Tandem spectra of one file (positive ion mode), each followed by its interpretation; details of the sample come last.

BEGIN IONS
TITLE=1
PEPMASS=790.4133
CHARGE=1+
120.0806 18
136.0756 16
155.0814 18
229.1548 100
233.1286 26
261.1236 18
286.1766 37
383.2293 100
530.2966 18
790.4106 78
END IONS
[M+H]+ of C41H55N7O9; probably CCC(C)C(NC(=O)C1CCCN1C(=O)CNC(=O)C1CCCN1C(=O)C(Cc1ccccc1)NC(=O)C1CCCN1C(=O)C(N)Cc1ccc(O)cc1)C(=O)O or a near isomer. Elutes at 5.3 min.
Fragment ions: 120.0806 = C8H10N+; 136.0756 = C8H10NO+; 155.0814 = C7H11N2O2+; 229.1548 = C11H21N2O3+; 233.1286 = C13H17N2O2+; 261.1236 = C14H17N2O3+; 383.2293 = C18H31N4O5+; 530.2966 = C27H40N5O6+; 790.4106 = precursor
Possible structures for C41H55N7O9 [M+H]+ (probability): CCC(C)C(NC(=O)C1CCCN1C(=O)CNC(=O)C1CCCN1C(=O)C(Cc1ccccc1)NC(=O)C1CCCN1C(=O)C(N)Cc1ccc(O)cc1)C(=O)O 0.72; other 0.28

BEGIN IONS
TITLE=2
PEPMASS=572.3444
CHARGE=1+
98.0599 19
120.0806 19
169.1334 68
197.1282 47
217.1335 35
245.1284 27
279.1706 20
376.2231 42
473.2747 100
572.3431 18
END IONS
[M+H]+ of C30H45N5O6; a weak lead is CC(C)CC(NC(=O)C(Cc1ccccc1)NC(=O)C1CCCN1C(=O)C1CCCN1C(=O)C(N)C(C)C)C(=O)O or something close to it. Elutes at 5.3 min.
Fragment ions: 98.0599 = C5H8NO+; 120.0806 = C8H10N+; 169.1334 = C9H17N2O+; 197.1282 = C10H17N2O2+; 217.1335 = C13H17N2O+; 245.1284 = C14H17N2O2+; 279.1706 = C15H23N2O3+; 376.2231 = C20H30N3O4+; 473.2747 = C25H37N4O5+ loss of C5H9NO; 572.3431 = precursor
Possible structures for C30H45N5O6 [M+H]+ (probability): CC(C)CC(NC(=O)C(Cc1ccccc1)NC(=O)C1CCCN1C(=O)C1CCCN1C(=O)C(N)C(C)C)C(=O)O 0.57; CCC(C)C(NC(=O)C(Cc1ccccc1)NC(=O)C1CCCN1C(=O)C1CCCN1C(=O)C(N)C(C)C)C(=O)O (in silico) 0.05; other 0.38

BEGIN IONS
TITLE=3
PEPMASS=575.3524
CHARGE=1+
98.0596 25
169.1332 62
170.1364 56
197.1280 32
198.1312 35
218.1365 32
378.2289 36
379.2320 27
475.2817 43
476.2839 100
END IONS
Unassigned. Elutes at 5.3 min.

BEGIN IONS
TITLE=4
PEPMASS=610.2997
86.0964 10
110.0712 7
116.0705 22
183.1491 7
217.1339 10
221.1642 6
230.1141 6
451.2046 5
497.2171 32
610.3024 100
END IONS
Small ions: 116.0705 C5H10NO2+, 110.0712 C5H8N3+, 86.0964 C5H12N+. Possible markers: 110.0712 (histidine immonium), 86.0964 (leucine or isoleucine immonium). Elutes at 5.3 min.

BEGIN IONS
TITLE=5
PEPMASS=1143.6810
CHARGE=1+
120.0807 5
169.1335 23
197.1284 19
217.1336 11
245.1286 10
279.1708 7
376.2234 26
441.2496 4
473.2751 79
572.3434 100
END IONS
Ion formula C60H91N10O12+; adduct and structure open. Elutes at 5.3 min.
Fragment ions: 120.0807 = C8H10N+; 169.1335 = C9H17N2O+; 197.1284 = C10H17N2O2+; 217.1336 = C13H17N2O+; 245.1286 = C14H17N2O2+; 279.1708 = C15H23N2O3+

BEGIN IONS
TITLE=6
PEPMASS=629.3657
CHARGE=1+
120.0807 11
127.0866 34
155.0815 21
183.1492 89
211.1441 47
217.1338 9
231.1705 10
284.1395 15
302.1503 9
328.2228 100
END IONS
[M+H]+ of C32H48N6O7; a weak lead is CCC(C)C(NC(=O)C1CCCN1C(=O)C(Cc1ccccc1)NC(=O)C1CCCN1C(=O)CN)C(=O)NC(C(=O)O)C(C)C or something close to it. Elutes at 5.3 min.
Fragment ions: 120.0807 = C8H10N+; 127.0866 = C6H11N2O+; 155.0815 = C7H11N2O2+; 183.1492 = C10H19N2O+; 211.1441 = C11H19N2O2+; 217.1338 = C13H17N2O+; 231.1705 = C11H23N2O3+; 284.1395 = C16H18N3O2+; 302.1503 = C16H20N3O3+; 328.2228 = C16H30N3O4+
Possible structures for C32H48N6O7 [M+H]+ (probability): CCC(C)C(NC(=O)C1CCCN1C(=O)C(Cc1ccccc1)NC(=O)C1CCCN1C(=O)CN)C(=O)NC(C(=O)O)C(C)C 0.42; CC(C)CC(NC(=O)C1CCCN1C(=O)C(Cc1ccccc1)NC(=O)C1CCCN1C(=O)CN)C(=O)NC(C(=O)O)C(C)C (in silico) 0.07; other 0.51

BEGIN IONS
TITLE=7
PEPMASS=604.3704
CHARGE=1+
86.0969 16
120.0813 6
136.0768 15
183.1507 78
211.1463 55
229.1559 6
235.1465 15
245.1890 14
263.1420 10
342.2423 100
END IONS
Ion formula C31H50N5O7+; adduct and structure open. A better scan would help confirm this. Elutes at 5.3 min.

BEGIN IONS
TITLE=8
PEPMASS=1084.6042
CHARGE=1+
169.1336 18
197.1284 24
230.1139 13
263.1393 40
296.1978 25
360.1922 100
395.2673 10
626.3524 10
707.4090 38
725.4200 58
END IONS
[M+H]+ of C52H81N11O14; a weak lead is CC(C)C(NC(=O)C(NC(=O)C1CCCN1C(=O)C(NC(=O)C(CCC(N)=O)NC(=O)C(N)C(C)O)C(C)O)C(C)C)C(=O)NC(C(=O)N1CCCC1C(=O)N1CCCC1C(=O)NC(Cc1ccccc1)C(=O)O)C(C)C or something close to it. Elutes at 5.4 min.
Fragment ions: 169.1336 = C9H17N2O+; 197.1284 = C10H17N2O2+; 263.1393 = C14H19N2O3+; 296.1978 = C15H26N3O3+; 395.2673 = C21H31N8+
Possible structures for C52H81N11O14 [M+H]+ (probability): CC(C)C(NC(=O)C(NC(=O)C1CCCN1C(=O)C(NC(=O)C(CCC(N)=O)NC(=O)C(N)C(C)O)C(C)O)C(C)C)C(=O)NC(C(=O)N1CCCC1C(=O)N1CCCC1C(=O)NC(Cc1ccccc1)C(=O)O)C(C)C 0.15; other 0.85

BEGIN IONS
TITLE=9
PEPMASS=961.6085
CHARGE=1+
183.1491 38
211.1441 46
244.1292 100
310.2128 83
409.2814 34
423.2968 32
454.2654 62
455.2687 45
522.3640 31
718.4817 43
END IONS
Not annotated. Elutes at 5.4 min.

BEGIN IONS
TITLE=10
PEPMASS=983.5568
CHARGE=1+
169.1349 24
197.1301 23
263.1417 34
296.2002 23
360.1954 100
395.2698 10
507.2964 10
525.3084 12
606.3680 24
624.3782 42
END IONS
Likely formula C48H74N10O12 ([M+H]+, ion C48H75N10O12+). Elutes at 5.4 min.
Fragment ions: 263.1417 = C17H17N3+•; 296.2002 = C20H26NO+; 395.2698 = C25H35N2O2+

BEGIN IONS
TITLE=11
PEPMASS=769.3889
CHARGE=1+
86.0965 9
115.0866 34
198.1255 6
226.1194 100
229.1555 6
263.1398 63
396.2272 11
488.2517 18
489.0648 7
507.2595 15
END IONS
Tentative composition C37H53N8O10+. Elutes at 5.4 min.
Fragment ions: 86.0965 = C5H12N+; 115.0866 = C5H11N2O+; 226.1194 = C10H16N3O3+; 229.1555 = C11H21N2O3+; 263.1398 = C14H19N2O3+; 396.2272 = C23H30N3O3+

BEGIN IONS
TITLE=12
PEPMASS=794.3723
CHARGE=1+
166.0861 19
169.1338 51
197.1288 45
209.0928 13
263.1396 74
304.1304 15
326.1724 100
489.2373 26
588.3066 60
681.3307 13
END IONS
Small ions: 169.1338 C9H17N2O+. Elutes at 5.4 min.

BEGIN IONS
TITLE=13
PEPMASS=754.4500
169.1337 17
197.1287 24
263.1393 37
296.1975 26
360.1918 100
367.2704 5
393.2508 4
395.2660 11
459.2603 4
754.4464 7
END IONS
Likely formula C39H59N7O8 ([M+H]+, ion C39H60N7O8+). Likely class: Polypeptides. Elutes at 5.4 min.
Fragment ions: 169.1337 = C9H17N2O+; 197.1287 = C10H17N2O2+; 263.1393 = C14H19N2O3+; 296.1975 = C15H26N3O3+; 395.2660 = C20H35N4O4+; 754.4464 = precursor
Possible structures for C39H59N7O8 [M+H]+ (probability): CC(C)C(N)C(=O)N1CCCC1C(=O)NC(C(=O)NC(C(=O)N1CCCC1C(=O)N1CCCC1C(=O)NC(Cc1ccccc1)C(=O)O)C(C)C)C(C)C (in silico) 0.12; other 0.88

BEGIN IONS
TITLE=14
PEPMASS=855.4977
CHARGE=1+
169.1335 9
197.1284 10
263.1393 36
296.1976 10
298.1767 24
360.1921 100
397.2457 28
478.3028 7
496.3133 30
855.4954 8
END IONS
[M+H]+ of C43H66N8O10; a weak lead is CC(C)C(NC(=O)C(NC(=O)C1CCCN1C(=O)C(N)C(C)O)C(C)C)C(=O)NC(C(=O)N1CCCC1C(=O)N1CCCC1C(=O)NC(Cc1ccccc1)C(=O)O)C(C)C or something close to it. Elutes at 5.4 min.
Fragment ions: 169.1335 = C9H17N2O+; 197.1284 = C10H17N2O2+; 263.1393 = C14H19N2O3+; 296.1976 = C15H26N3O3+; 855.4954 = precursor
Possible structures for C43H66N8O10 [M+H]+ (probability): CC(C)C(NC(=O)C(NC(=O)C1CCCN1C(=O)C(N)C(C)O)C(C)C)C(=O)NC(C(=O)N1CCCC1C(=O)N1CCCC1C(=O)NC(Cc1ccccc1)C(=O)O)C(C)C 0.64; other 0.36

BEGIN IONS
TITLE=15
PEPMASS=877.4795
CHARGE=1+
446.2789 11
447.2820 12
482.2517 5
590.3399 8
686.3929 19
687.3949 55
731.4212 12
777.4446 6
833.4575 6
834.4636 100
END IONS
Likely formula C43H66N8O10 ([M+Na]+, ion C43H66N8NaO10+). A better scan would help confirm this. Elutes at 5.4 min.
Fragment ions: 731.4212 = C37H56N8NaO6+
Possible structures for C43H66N8O10 [M+Na]+ (probability): CC(C)C(NC(=O)C(NC(=O)C1CCCN1C(=O)C(N)C(C)O)C(C)C)C(=O)NC(C(=O)N1CCCC1C(=O)N1CCCC1C(=O)NC(Cc1ccccc1)C(=O)O)C(C)C 0.39; other 0.61

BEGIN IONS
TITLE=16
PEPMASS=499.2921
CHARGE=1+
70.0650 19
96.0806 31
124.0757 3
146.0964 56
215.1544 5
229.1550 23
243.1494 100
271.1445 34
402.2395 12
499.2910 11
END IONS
Likely formula C27H38N4O5 ([M+H]+, ion C27H39N4O5+). Elutes at 5.4 min.
Fragment ions: 70.0650 = C4H8N+; 96.0806 = C6H10N+; 146.0964 = C10H12N+; 215.1544 = C14H19N2+; 229.1550 = C11H21N2O3+; 243.1494 = C15H19N2O+; 271.1445 = C16H19N2O2+; 402.2395 = C22H32N3O4+ loss of C5H7NO; 499.2910 = precursor

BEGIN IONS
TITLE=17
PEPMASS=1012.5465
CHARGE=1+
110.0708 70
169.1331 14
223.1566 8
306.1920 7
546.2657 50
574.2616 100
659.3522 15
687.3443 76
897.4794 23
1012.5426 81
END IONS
Likely formula C48H73N11O13 ([M+H]+, ion C48H74N11O13+). Elutes at 5.4 min.
Fragment ions: 110.0708 = C5H8N3+; 169.1331 = C9H17N2O+; 897.4794 = C43H65N10O11+; 1012.5426 = precursor

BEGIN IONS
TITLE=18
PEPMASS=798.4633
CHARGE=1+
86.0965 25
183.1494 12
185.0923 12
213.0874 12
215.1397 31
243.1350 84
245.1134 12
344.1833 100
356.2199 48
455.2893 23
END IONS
Likely formula C37H63N7O12 ([M+H]+, ion C37H64N7O12+). A better scan would help confirm this. Elutes at 5.4 min.
Fragment ions: 86.0965 = C5H12N+; 183.1494 = C10H19N2O+; 185.0923 = C8H13N2O3+; 215.1397 = C10H19N2O3+; 243.1350 = C12H15N6+; 344.1833 = C16H22N7O2+; 356.2199 = C18H26N7O+; 455.2893 = C27H39N2O4+

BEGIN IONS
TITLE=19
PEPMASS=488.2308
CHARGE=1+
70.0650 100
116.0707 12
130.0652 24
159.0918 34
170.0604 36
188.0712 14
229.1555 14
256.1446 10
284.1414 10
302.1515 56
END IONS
[M+H]+ of C27H29N5O4; probably NC(Cc1c[nH]c2ccccc12)C(=O)N1CCCC1C(=O)NC(Cc1c[nH]c2ccccc12)C(=O)O or a near isomer. Elutes at 5.4 min.
Fragment ions: 70.0650 = C4H8N+; 116.0707 = C5H10NO2+; 130.0652 = C9H8N+; 159.0918 = C10H11N2+; 170.0604 = C11H8NO+; 188.0712 = C11H10NO2+; 229.1555 = C11H21N2O3+; 256.1446 = C15H18N3O+
Possible structures for C27H29N5O4 [M+H]+ (probability): NC(Cc1c[nH]c2ccccc12)C(=O)N1CCCC1C(=O)NC(Cc1c[nH]c2ccccc12)C(=O)O 0.73; other 0.27

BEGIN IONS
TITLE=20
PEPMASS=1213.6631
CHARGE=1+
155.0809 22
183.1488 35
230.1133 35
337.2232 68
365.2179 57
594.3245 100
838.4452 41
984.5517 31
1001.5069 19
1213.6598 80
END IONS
Ion formula C61H89N12O14+; adduct and structure open. Elutes at 5.5 min.
Fragment ions: 155.0809 = C7H11N2O2+; 183.1488 = C10H19N2O+; 230.1133 = C9H16N3O4+; 1213.6598 = precursor

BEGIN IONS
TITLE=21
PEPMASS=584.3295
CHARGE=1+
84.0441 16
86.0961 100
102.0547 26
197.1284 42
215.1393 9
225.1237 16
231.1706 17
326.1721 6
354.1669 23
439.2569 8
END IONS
Likely formula C27H45N5O9 ([M+H]+, ion C27H46N5O9+). Elutes at 5.5 min.
Fragment ions: 84.0441 = C4H6NO+; 86.0961 = C5H12N+; 102.0547 = C4H8NO2+; 197.1284 = C10H17N2O2+; 215.1393 = C10H19N2O3+; 225.1237 = C11H17N2O3+; 231.1706 = C11H23N2O3+; 354.1669 = C16H24N3O6+
Possible structures for C27H45N5O9 [M+H]+ (probability): CCC(C)C(NC(=O)C1CCC(=O)N1)C(=O)NC(CCC(=O)O)C(=O)NC(C(=O)NC(C(=O)O)C(C)C)C(C)CC (in silico) 0.15; other 0.85

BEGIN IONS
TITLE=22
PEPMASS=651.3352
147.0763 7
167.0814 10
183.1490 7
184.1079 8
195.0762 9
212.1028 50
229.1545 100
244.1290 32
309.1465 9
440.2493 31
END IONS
Likely formula C30H46N6O10 ([M+H]+, ion C30H47N6O10+). A better scan would help confirm this. Elutes at 5.5 min.
Fragment ions: 147.0763 = C5H11N2O3+; 167.0814 = C8H11N2O2+; 183.1490 = C10H19N2O+; 184.1079 = C8H14N3O2+; 195.0762 = C9H11N2O3+; 212.1028 = C9H14N3O3+; 229.1545 = C11H21N2O3+; 244.1290 = C10H18N3O4+; 309.1465 = C16H17N6O+

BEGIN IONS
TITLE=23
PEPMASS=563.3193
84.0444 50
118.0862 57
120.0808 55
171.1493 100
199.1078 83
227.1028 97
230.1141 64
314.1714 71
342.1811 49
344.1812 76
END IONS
Candidate ion formulas, none certain: C27H43N6O7+ 0.16. Small ions: 171.1493 C9H19N2O+, 120.0808 C8H10N+, 118.0862 C5H12NO2+, 84.0444 C4H6NO+. Possible markers: 120.0808 (phenylalanine immonium), 84.0444 (glutamate or glutamine fragment). Elutes at 5.5 min.

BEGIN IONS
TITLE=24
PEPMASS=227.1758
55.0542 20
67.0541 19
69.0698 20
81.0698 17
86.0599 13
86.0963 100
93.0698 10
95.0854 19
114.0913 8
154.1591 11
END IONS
Likely formula C12H22N2O2 ([M+H]+, ion C12H23N2O2+). Elutes at 5.5 min.
Fragment ions: 55.0542 = C4H7+; 67.0541 = C5H7+; 69.0698 = C5H9+; 81.0698 = C6H9+; 86.0599 = C4H8NO+; 86.0963 = C5H12N+; 93.0698 = C7H9+; 95.0854 = C7H11+; 114.0913 = C6H12NO+; 154.1591 = C10H20N+ loss of C2H3NO2
Possible structures for C12H22N2O2 [M+H]+ (probability): Cyclo(L-leucyl-leucyl), CC(C)CC1NC(=O)C(CC(C)C)NC1=O 0.29; Cyclo-(Leu-Ile), CCC(C)C1N=C(O)C(CC(C)C)N=C1O 0.04; other 0.67

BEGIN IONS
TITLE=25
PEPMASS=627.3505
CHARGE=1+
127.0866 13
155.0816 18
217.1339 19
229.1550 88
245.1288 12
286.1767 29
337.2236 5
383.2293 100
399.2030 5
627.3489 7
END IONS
[M+H]+ of C32H46N6O7; probably Isoleucine, L-prolyl-phenylalanyl-prolylglycyl-prolyl-, CCC(C)C(NC(=O)C1CCCN1C(=O)CNC(=O)C1CCCN1C(=O)C(Cc1ccccc1)NC(=O)C1CCCN1)C(=O)O or a near isomer. Elutes at 5.5 min.
Fragment ions: 127.0866 = C6H11N2O+; 155.0816 = C7H11N2O2+; 217.1339 = C13H17N2O+; 229.1550 = C11H21N2O3+; 245.1288 = C14H17N2O2+; 286.1767 = C13H24N3O4+; 337.2236 = C17H29N4O3+; 383.2293 = C18H31N4O5+; 399.2030 = C21H27N4O4+; 627.3489 = precursor
Possible structures for C32H46N6O7 [M+H]+ (probability): Isoleucine, L-prolyl-phenylalanyl-prolylglycyl-prolyl-, CCC(C)C(NC(=O)C1CCCN1C(=O)CNC(=O)C1CCCN1C(=O)C(Cc1ccccc1)NC(=O)C1CCCN1)C(=O)O 0.72; CC(C)CC(NC(=O)C1CCCN1C(=O)CNC(=O)C1CCCN1C(=O)C(Cc1ccccc1)NC(=O)C1CCCN1)C(=O)O (in silico) 0.03; other 0.25

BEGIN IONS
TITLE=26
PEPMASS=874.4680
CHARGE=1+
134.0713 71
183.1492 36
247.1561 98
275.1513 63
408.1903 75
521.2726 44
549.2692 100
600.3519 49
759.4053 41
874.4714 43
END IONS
Small ions: 134.0713 C7H8N3+. Elutes at 5.6 min.

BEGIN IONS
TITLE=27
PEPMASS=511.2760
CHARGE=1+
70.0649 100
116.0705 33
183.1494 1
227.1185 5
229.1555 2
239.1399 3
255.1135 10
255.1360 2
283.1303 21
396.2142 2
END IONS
Small ions: 116.0705 C5H10NO2+, 70.0649 C4H8N+. Possible markers: 70.0649 (proline immonium). Elutes at 5.6 min.

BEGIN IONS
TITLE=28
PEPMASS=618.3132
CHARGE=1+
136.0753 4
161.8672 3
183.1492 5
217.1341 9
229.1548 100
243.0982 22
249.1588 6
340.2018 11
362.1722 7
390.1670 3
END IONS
Likely formula C30H43N5O9 ([M+H]+, ion C30H44N5O9+). Elutes at 5.6 min.
Fragment ions: 183.1492 = C10H19N2O+; 217.1341 = C13H17N2O+; 229.1548 = C11H21N2O3+; 243.0982 = C10H15N2O5+; 249.1588 = C14H21N2O2+; 340.2018 = C20H26N3O2+

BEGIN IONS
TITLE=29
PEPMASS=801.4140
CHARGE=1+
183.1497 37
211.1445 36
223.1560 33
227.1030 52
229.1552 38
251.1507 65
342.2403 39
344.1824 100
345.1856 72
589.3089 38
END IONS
Likely formula C38H56N8O11 ([M+H]+, ion C38H57N8O11+). A better scan would help confirm this. Elutes at 5.6 min.
Fragment ions: 183.1497 = C10H19N2O+; 211.1445 = C11H19N2O2+; 223.1560 = C11H19N4O+; 229.1552 = C11H21N2O3+; 251.1507 = C12H19N4O2+; 342.2403 = C18H28N7+

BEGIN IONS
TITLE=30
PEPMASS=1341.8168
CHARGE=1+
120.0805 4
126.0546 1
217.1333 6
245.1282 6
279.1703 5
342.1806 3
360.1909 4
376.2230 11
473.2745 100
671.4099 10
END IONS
Tentative composition C70H109N12O14+. Elutes at 5.6 min.
Fragment ions: 217.1333 = C13H17N2O+; 245.1282 = C14H17N2O2+; 279.1703 = C15H23N2O3+; 360.1909 = C19H26N3O4+
Possible structures for C35H54N6O7 [2M+H]+ (probability): CC(C)CC(NC(=O)C(Cc1ccccc1)NC(=O)C1CCCN1C(=O)C1CCCN1C(=O)C(NC(=O)C(N)C(C)C)C(C)C)C(=O)O 0.30; CCC(C)C(NC(=O)C(Cc1ccccc1)NC(=O)C1CCCN1C(=O)C1CCCN1C(=O)C(NC(=O)C(N)C(C)C)C(C)C)C(=O)O (in silico) 0.08; other 0.62

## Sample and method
Species: Escherichia coli
MS platform: Orbitrap ID-X
Medium: LB
Method: Orbitrap ID-X LC-MS/MS
Extract: methanol pellet extraction
Study: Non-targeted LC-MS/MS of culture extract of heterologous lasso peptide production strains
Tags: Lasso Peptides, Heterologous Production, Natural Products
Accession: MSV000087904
